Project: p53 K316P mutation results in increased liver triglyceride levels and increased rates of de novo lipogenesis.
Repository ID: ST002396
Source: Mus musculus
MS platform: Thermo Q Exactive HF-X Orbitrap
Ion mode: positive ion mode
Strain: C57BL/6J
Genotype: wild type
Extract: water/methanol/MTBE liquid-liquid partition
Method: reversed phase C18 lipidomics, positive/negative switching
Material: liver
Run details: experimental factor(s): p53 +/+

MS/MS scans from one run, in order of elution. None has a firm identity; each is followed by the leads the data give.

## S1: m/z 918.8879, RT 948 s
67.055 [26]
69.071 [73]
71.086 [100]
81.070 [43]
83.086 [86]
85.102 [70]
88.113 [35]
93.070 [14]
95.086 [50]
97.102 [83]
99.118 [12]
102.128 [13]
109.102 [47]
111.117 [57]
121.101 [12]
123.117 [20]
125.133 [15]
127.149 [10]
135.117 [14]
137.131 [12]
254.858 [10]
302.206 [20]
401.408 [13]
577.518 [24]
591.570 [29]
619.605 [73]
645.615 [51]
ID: Fragment formulas: 619.605 C41H79O3+, 97.102 C7H13+, 85.102 C6H13+, 83.086 C6H11+, 71.086 C5H11+, 69.071 C5H9+. Best ion formula, uncertain: C59H116NO5+. Confidence 0.74.

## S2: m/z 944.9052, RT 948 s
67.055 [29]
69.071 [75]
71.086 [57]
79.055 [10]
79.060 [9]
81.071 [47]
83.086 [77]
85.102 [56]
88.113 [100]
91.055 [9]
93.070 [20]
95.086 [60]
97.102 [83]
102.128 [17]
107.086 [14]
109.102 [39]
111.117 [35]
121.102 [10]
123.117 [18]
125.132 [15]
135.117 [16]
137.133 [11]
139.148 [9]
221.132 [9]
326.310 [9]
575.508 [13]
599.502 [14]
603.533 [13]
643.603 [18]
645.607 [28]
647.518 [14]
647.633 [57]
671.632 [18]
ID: Peaks explained: 97.102 C7H13+, 83.086 C6H11+. Best ion formula, uncertain: C61H118NO5+. Confidence 0.76.

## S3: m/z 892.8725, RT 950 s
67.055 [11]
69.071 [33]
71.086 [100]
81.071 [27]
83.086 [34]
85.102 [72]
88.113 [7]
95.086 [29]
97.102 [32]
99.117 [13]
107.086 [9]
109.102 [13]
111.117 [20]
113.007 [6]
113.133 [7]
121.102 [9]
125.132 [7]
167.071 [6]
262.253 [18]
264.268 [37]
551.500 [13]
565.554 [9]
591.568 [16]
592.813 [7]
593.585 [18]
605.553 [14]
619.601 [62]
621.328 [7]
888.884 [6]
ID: Small ions: 111.117 C8H15+, 97.102 C7H13+, 95.086 C7H11+, 85.102 C6H13+, 83.086 C6H11+, 81.071 C6H9+, 71.086 C5H11+, 69.071 C5H9+.

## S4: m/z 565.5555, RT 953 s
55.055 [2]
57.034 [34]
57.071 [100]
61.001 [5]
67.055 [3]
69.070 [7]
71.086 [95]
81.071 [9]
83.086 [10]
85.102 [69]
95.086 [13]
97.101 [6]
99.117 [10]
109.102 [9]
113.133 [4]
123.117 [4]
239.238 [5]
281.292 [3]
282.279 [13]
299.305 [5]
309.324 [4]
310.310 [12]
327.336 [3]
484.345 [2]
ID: Candidate ion formulas, none certain: C37H73O3+ (score 0.89, explains 80%). If right, neutral C37H72O3, [M+H]+. If C37H73O3+: peaks explained: 85.102 C6H13+, 71.086 C5H11+, 57.071 C4H9+, 57.034 C3H5O+.

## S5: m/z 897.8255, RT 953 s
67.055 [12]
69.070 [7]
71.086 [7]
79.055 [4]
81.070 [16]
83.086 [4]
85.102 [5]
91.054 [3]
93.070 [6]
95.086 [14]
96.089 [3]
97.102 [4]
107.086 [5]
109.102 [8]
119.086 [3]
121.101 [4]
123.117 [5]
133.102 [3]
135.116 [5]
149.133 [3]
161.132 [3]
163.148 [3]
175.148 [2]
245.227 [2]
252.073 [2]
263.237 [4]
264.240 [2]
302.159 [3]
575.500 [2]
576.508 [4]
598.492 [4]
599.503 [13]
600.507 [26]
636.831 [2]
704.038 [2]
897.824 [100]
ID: Small ions: 109.102 C8H13+, 107.086 C8H11+, 95.086 C7H11+, 93.070 C7H9+, 81.070 C6H9+, 71.086 C5H11+, 69.070 C5H9+, 67.055 C5H7+. The spectrum may be mixed.

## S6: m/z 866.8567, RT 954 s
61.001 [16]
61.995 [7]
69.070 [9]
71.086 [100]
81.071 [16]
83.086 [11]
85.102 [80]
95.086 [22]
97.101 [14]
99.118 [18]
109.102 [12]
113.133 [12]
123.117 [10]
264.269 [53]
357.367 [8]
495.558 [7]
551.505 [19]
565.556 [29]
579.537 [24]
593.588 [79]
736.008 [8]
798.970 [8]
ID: Assigned ions: 593.588 C39H77O3+, 264.269 C18H34N+, 85.102 C6H13+, 71.086 C5H11+. Best ion formula, uncertain: C55H112NO5+. Confidence 0.57.

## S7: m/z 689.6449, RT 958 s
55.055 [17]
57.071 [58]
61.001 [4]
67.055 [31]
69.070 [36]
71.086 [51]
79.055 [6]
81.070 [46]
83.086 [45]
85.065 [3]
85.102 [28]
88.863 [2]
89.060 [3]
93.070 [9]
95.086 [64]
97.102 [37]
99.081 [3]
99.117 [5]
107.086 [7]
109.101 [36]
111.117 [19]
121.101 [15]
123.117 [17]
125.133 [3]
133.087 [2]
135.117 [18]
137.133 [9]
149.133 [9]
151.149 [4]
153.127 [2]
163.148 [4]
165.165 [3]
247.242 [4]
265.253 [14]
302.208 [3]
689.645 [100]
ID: Assigned ions: 95.086 C7H11+, 71.086 C5H11+, 57.071 C4H9+. Best ion formula, uncertain: C45H85O4+. Confidence 0.86.

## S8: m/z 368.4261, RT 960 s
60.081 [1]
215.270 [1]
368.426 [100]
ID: Likely formula C25H54N ([M]+, ion C25H54N+). This scan alone may not settle the call. Confidence 0.74.
Ranked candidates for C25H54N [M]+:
  docosyl(trimethyl)azanium, CCCCCCCCCCCCCCCCCCCCCC[N+](C)(C)C (0.33)
  other (0.67)
